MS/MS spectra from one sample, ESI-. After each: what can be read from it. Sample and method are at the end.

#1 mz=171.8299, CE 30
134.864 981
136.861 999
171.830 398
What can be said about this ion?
Likely inorganic or metal-containing ion. This scan alone may not settle the call. Estimated probability 0.78. Eluted at 2.0 min.

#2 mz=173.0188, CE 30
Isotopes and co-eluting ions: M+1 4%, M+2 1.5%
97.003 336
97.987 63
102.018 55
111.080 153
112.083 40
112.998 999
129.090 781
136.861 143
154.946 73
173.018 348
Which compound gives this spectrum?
Ion formula probably C5H5N2O5-. Estimated probability 0.69. Eluted at 1.9 min.
Peak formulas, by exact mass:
  173.018: precursor
  112.998: C3HN2O3- (loss of C2H4O2)
  102.018: C3H4NO3- (loss of C2HNO2)
  97.987: C3NO3- (loss of C2H5NO2)
  97.003: C3HN2O2- (loss of C2H4O3)

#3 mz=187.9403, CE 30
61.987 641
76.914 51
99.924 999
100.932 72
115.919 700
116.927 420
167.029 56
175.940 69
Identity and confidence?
Likely inorganic or metal-containing ion. Estimated probability 0.80. Eluted at 1.9 min.

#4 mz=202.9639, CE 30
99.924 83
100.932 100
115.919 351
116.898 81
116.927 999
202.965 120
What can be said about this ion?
Likely inorganic or metal-containing ion. Estimated probability 0.80. Eluted at 1.9 min.

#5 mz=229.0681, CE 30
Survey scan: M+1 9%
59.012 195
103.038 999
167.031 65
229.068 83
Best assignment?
No annotation. Eluted at 1.9 min.

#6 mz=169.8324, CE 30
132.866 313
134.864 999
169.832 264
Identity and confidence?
Likely inorganic or metal-containing ion. This scan alone may not settle the call. Estimated probability 0.78. Eluted at 1.7 min.

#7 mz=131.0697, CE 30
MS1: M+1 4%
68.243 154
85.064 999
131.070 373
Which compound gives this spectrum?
Ion formula C6H11O3-; adduct and structure open. This scan alone may not settle the call. Estimated probability 0.95. Eluted at 2.0 min.
Peak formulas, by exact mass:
  131.070: precursor
  85.064: C5H9O- (loss of CH2O2)

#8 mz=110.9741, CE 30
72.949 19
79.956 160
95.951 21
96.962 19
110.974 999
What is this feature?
Likely inorganic or metal-containing ion. Estimated probability 0.65. Eluted at 2.1 min.

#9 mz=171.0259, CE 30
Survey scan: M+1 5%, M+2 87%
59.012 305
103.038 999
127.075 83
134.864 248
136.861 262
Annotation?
Not annotated. Eluted at 1.9 min.

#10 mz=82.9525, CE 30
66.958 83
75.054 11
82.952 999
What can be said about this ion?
Likely inorganic or metal-containing ion. This scan alone may not settle the call. Estimated probability 0.76. Eluted at 1.7 min.

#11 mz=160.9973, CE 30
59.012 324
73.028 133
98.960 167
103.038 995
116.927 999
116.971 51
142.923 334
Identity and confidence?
Not annotated. The spectrum may be mixed. Eluted at 1.9 min.

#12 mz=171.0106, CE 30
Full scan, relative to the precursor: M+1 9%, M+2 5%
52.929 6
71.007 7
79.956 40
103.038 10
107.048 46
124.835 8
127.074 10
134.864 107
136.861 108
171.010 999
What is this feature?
Ion formula probably C7H7O3S-. Eluted at 2.2 min.

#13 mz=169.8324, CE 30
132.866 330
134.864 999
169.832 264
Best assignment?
Likely inorganic or metal-containing ion. This scan alone may not settle the call. Estimated probability 0.78. Eluted at 1.8 min.

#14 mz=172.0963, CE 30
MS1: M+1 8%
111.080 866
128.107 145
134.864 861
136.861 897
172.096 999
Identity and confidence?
Ion formula probably C8H14NO3-. Eluted at 1.9 min.

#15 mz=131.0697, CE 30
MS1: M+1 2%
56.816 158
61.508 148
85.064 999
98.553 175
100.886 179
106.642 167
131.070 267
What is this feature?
Ion formula C6H11O3-; adduct and structure open. This scan alone may not settle the call. Estimated probability 0.93. Eluted at 1.9 min.
Peak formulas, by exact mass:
  131.070: precursor
  85.064: C5H9O- (loss of CH2O2)

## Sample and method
Species: Homo sapiens
Instrument: Thermo Q Exactive Plus Orbitrap
Sample metadata: time: time point 20; material: jejunum lumen supernatant; method: HILIC, negative mode; factor: Time point 20
Study: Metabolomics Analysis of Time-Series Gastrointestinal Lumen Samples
